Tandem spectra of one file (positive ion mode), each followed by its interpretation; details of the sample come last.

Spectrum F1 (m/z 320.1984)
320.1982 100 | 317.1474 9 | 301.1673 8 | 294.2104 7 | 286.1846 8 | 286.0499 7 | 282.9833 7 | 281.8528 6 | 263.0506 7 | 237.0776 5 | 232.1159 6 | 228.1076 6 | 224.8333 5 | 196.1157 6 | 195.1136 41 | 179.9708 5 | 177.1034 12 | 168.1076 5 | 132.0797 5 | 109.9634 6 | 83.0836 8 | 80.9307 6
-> Tentative formulas, best first: C17H26N3O3+ 0.08. It comes off at 2.8 min.

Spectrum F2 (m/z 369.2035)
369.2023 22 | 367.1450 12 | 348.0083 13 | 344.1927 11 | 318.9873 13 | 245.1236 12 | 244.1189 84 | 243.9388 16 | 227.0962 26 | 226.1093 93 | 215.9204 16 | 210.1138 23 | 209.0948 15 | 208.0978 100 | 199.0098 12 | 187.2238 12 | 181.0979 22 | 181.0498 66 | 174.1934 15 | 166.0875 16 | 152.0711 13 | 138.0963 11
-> Tentative formulas, best first: C18H29N2O6+ 0.09. It comes off at 3.1 min.

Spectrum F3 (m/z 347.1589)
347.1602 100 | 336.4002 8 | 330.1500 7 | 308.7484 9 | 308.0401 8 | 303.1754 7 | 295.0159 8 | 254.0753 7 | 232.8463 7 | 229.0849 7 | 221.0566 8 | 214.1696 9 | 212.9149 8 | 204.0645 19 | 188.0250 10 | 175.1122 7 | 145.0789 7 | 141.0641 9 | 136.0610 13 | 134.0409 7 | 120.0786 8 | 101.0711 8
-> Small ions: 101.0711 C4H9N2O+. It comes off at 2.6 min.

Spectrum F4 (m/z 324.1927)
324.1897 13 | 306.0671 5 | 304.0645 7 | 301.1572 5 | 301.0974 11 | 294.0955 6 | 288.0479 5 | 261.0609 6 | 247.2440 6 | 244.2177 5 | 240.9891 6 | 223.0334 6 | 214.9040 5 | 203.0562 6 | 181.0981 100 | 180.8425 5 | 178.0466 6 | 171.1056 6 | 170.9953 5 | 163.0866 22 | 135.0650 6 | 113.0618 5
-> Ion formula probably C16H26N3O4+. Confidence 0.61. It comes off at 2.4 min.
Annotated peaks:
- 135.0650 = C5H11O4+
- 163.0866 = C9H11N2O+
- 181.0981 = C9H13N2O2+
- 324.1897 = C16H26N3O4+ (precursor)

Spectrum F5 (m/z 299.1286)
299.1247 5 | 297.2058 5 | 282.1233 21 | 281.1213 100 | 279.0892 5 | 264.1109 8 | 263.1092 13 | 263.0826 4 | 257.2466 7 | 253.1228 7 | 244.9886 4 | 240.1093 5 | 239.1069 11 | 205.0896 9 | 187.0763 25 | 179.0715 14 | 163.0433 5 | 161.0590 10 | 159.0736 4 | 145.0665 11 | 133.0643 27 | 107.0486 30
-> Composition C18H19O4+; not identified further. This scan alone may not settle the call. It comes off at 3.0 min.

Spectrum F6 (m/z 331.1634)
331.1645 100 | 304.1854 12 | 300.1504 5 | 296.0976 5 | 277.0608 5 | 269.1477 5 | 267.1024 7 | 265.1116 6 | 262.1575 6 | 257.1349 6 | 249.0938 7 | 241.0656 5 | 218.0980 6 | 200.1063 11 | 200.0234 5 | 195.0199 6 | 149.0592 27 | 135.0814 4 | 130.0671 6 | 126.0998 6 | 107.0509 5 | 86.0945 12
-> Ion formula probably C16H24N2NaO4+. This ion alone may not settle the call. It comes off at 3.0 min.

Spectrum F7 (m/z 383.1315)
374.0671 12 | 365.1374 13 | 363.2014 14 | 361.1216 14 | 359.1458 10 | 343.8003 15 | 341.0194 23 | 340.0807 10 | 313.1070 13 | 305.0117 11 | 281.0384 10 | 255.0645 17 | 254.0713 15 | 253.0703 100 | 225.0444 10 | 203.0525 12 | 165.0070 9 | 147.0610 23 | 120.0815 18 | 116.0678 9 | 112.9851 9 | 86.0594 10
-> Small ions: 120.0815 C8H10N+, 86.0594 C4H8NO+. It comes off at 2.6 min.

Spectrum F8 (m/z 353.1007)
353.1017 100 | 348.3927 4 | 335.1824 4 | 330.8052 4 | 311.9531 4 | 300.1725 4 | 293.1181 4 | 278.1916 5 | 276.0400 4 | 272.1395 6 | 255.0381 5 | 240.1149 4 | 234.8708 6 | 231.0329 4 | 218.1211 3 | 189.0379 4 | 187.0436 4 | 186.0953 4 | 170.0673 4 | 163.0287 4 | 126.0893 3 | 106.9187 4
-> Ion formula probably C18H18NaO6+. This ion alone may not settle the call. It comes off at 3.1 min.

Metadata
Organism: Homo sapiens
Mass spectrometer: impact
Preparation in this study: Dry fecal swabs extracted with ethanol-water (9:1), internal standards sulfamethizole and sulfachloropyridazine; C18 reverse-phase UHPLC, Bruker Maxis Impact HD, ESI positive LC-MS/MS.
Sample: extract: ethanol-water (9:1); method: C18 reverse phase, ESI positive, Maxis Impact HD; clinical group: healthy; material: feces; time: day 18
Dataset: Malawi Legume Study
Tags: Stool, metabolomics
MassIVE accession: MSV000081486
